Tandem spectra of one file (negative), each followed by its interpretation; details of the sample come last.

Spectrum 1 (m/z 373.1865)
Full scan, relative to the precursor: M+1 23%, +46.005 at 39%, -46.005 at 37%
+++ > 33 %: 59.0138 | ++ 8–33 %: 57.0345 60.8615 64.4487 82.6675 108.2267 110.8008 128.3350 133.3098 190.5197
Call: Ion formula C18H29O8-; adduct and structure open. (p = 0.98). It comes off at 8.9 min. CE 30.
Peak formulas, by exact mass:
57.0345 C3H5O-
59.0138 C2H3O2-

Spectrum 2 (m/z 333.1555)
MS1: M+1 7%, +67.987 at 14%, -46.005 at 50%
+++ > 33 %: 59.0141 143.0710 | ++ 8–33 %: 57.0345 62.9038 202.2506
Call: Tentative composition C15H25O8-. (p = 0.54). It comes off at 8.9 min. CE 30.
Peak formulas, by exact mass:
57.0345 C3H5O-
59.0141 C2H3O2-
143.0710 C7H11O3-

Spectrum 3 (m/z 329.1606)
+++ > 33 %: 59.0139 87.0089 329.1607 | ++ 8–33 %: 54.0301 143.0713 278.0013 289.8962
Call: Ion formula C16H25O7-; adduct and structure open. This scan alone may not settle the call. (p = 0.94) The spectrum may be mixed. It comes off at 8.9 min. CE 30.
Peak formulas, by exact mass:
59.0139 C2H3O2-
87.0089 C3H3O3-
143.0713 C7H11O3-
329.1607 C16H25O7- (precursor)

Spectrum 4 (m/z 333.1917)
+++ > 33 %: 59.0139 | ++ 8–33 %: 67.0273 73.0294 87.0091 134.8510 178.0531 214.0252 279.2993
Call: Tentative composition C16H29O7-. This scan alone may not settle the call. (p = 0.84) The spectrum may be mixed. It comes off at 8.9 min. CE 30.
Peak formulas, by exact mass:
59.0139 C2H3O2-
73.0294 C3H5O2-
87.0091 C3H3O3-

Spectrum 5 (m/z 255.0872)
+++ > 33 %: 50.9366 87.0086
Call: Ion formula C12H15O6-; adduct and structure open. This scan alone may not settle the call. (p = 0.96) The spectrum may be mixed. It comes off at 8.9 min. CE 30.
Peak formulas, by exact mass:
87.0086 C3H3O3-

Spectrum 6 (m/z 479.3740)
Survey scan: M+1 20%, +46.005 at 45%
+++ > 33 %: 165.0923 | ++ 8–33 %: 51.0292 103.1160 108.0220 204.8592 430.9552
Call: Ion C29H51O5-, likely [M-H]- of C29H52O5; structure open. This scan alone may not settle the call. (p = 0.92). It comes off at 8.9 min. CE 30.
Peak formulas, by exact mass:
108.0220 C6H4O2-•
165.0923 C10H13O2-

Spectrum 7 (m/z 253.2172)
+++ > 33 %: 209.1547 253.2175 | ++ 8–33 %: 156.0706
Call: Ion formula C16H29O2-; adduct and structure open. This scan alone may not settle the call. (p = 0.97) The spectrum may be mixed. It comes off at 8.9 min. CE 30.
Peak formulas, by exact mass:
209.1547 C13H21O2-
253.2175 C16H29O2- (precursor)

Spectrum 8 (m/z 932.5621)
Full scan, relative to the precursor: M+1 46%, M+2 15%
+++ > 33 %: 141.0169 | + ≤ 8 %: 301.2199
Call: Tentative composition C49H84NNaO12P-. Another ion of the same compound would help confirm this. (p = 0.72). It comes off at 8.9 min. CE 30.
Peak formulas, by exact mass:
141.0169 C4H6NaO4-

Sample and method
Sample origin: Caenorhabditis elegans
Mass spectrometer: Thermo Orbitrap ID-X Tribrid
Preparation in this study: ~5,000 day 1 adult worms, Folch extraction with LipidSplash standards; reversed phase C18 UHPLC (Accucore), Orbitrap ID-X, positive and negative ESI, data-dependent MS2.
Run details: method: negative mode lipidomics, C18; time: day 1 adult; medium: NGM plates with OP50, 51 mM NaCl; material: whole worms (day 1 adults); genotype: osm-8(dr170) ptr-23(dr180) double mutant
Title: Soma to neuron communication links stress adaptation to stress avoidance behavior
